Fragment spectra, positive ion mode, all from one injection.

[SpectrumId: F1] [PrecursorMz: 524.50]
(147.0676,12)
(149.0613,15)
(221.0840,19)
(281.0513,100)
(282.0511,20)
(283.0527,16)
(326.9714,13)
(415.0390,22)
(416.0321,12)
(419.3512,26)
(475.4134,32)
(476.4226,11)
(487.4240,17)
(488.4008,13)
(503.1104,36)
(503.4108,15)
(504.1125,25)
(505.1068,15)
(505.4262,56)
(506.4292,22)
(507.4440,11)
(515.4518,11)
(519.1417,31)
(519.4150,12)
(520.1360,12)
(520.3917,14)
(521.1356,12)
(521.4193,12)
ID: Likely siloxane background ion. This scan alone may not settle the call. Confidence 0.93. It comes off at 1624 s.

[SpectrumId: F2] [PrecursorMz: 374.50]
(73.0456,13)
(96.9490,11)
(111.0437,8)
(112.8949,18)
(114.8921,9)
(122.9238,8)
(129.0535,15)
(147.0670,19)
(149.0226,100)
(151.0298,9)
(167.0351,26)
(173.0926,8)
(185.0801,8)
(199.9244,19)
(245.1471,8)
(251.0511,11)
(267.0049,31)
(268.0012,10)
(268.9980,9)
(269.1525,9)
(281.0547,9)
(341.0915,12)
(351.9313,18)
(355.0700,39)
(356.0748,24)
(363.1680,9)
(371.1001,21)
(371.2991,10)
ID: Likely siloxane background ion. This scan alone may not settle the call. Confidence 0.93. It comes off at 1625 s.

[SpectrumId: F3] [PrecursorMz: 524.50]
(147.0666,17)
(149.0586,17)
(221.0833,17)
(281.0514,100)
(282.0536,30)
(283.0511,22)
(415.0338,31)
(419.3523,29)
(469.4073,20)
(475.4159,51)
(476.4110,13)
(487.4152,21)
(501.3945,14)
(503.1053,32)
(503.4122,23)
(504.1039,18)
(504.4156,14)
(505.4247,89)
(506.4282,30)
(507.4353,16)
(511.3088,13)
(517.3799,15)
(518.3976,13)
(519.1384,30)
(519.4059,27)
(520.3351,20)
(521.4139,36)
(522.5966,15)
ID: Likely siloxane background ion. This scan alone may not settle the call. Confidence 0.93. It comes off at 1622 s.

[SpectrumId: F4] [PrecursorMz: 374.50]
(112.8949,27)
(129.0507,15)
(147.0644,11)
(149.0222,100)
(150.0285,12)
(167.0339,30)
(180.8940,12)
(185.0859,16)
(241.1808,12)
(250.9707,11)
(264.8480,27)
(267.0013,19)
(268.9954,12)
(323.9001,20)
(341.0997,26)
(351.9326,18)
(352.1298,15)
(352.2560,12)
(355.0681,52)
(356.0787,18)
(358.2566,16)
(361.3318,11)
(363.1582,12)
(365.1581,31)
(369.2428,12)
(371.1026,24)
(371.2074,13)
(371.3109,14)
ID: Likely siloxane background ion. This scan alone may not settle the call. Confidence 0.93. It comes off at 1623 s.

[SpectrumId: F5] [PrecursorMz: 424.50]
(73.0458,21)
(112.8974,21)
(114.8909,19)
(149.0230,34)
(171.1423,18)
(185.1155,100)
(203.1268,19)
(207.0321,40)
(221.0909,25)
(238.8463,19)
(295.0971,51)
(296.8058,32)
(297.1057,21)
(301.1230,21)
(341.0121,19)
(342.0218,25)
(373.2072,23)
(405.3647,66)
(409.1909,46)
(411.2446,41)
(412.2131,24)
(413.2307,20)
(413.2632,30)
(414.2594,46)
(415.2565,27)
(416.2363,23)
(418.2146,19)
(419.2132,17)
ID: Likely siloxane background ion. This scan alone may not settle the call. Confidence 0.93. It comes off at 1626 s.

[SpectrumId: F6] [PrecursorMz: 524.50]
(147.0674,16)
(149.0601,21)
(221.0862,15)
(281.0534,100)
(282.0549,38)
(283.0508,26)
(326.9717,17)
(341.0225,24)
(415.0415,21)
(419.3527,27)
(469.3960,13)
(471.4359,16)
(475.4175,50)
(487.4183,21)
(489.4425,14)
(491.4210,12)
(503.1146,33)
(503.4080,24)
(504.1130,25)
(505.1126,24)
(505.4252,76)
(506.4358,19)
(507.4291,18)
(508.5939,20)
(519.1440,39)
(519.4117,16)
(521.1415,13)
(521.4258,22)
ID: Likely siloxane background ion. This scan alone may not settle the call. Confidence 0.93. It comes off at 1623 s.

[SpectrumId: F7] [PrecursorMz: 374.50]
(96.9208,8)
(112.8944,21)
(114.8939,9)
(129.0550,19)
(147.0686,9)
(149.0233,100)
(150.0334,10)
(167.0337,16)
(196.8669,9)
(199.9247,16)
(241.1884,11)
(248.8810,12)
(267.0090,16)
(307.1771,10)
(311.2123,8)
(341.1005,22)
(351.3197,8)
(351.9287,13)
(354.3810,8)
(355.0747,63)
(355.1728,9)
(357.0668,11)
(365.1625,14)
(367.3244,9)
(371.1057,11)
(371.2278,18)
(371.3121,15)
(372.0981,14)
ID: Likely siloxane background ion. This scan alone may not settle the call. Confidence 0.93. It comes off at 1624 s.

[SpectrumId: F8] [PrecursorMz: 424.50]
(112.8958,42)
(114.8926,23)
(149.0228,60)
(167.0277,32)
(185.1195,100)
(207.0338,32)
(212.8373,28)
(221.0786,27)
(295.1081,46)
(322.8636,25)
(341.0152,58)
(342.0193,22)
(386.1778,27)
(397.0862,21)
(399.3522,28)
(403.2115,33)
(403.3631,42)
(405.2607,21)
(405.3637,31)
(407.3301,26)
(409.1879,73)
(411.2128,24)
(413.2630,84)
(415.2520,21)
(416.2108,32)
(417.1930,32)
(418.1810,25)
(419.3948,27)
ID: Likely siloxane background ion. This scan alone may not settle the call. Confidence 0.93. It comes off at 1622 s.

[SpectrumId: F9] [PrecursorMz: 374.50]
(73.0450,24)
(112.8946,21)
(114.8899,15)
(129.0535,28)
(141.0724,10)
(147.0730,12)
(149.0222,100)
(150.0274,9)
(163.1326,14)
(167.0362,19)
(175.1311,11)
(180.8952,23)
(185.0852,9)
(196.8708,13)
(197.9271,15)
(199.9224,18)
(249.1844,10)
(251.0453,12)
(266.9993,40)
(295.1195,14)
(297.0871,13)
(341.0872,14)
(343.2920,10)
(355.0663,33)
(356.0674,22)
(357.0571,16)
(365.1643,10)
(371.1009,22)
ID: Likely siloxane background ion. This scan alone may not settle the call. Confidence 0.93. It comes off at 1622 s.

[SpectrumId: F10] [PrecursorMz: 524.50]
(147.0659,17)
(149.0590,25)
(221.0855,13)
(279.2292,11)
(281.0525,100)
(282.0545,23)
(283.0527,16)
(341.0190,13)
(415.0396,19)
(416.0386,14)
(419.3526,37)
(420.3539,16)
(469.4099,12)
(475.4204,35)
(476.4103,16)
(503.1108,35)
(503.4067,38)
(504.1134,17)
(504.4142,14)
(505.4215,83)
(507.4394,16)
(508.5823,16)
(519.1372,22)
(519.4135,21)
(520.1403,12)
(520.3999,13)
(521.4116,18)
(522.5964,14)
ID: Likely siloxane background ion. This scan alone may not settle the call. Confidence 0.93. It comes off at 1622 s.

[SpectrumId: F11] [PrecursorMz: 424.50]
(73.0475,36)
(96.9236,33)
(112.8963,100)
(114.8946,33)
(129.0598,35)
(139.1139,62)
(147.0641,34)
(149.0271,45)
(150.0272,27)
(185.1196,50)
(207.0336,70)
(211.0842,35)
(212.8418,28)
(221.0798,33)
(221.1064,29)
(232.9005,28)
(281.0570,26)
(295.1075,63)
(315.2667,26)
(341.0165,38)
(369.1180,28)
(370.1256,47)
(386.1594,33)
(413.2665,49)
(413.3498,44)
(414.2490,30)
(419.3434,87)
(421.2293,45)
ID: Likely siloxane background ion. This scan alone may not settle the call. Confidence 0.93. It comes off at 1624 s.

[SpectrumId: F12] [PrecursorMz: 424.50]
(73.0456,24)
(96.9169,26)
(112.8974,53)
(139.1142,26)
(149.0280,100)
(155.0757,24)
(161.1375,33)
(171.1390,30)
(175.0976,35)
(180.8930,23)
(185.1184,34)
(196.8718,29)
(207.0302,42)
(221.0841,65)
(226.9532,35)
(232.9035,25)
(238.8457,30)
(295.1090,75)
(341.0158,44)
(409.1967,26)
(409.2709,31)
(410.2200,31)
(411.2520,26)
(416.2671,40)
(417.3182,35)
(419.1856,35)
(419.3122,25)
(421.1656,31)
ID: Likely siloxane background ion. This scan alone may not settle the call. Confidence 0.93. It comes off at 1624 s.

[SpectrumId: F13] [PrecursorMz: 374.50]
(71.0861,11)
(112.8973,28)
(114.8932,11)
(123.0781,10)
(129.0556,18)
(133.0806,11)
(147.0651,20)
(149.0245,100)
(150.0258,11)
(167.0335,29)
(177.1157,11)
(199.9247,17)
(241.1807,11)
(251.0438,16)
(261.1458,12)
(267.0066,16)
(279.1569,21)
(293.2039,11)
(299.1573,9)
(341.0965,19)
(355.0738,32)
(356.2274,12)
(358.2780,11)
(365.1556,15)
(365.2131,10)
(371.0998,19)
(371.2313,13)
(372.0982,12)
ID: Likely siloxane background ion. This scan alone may not settle the call. Confidence 0.93. It comes off at 1626 s.

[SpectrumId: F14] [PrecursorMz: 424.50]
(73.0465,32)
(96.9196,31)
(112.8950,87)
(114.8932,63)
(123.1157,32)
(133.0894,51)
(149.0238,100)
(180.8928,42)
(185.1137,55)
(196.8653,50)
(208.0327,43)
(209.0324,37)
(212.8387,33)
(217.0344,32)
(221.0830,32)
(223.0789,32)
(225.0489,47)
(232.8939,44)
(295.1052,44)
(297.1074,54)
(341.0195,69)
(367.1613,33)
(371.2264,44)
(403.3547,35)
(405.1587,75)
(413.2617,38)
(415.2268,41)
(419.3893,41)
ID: Likely siloxane background ion. This scan alone may not settle the call. Confidence 0.93. It comes off at 1623 s.

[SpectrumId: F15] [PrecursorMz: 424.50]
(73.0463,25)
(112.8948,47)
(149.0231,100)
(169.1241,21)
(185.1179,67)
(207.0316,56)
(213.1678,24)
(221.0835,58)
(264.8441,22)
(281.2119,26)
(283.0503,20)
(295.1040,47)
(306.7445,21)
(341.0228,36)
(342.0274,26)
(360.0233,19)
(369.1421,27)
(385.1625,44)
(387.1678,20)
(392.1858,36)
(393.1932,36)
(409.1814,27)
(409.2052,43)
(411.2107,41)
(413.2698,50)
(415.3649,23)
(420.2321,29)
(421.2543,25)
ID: Likely siloxane background ion. This scan alone may not settle the call. Confidence 0.93. It comes off at 1625 s.

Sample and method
Sample origin: Homo sapiens
Mass spectrometer: TripleTOF 5600+
Method: SWATH positive mode
Material: serum
Clinical group: NASH with hepatocellular carcinoma
Dataset: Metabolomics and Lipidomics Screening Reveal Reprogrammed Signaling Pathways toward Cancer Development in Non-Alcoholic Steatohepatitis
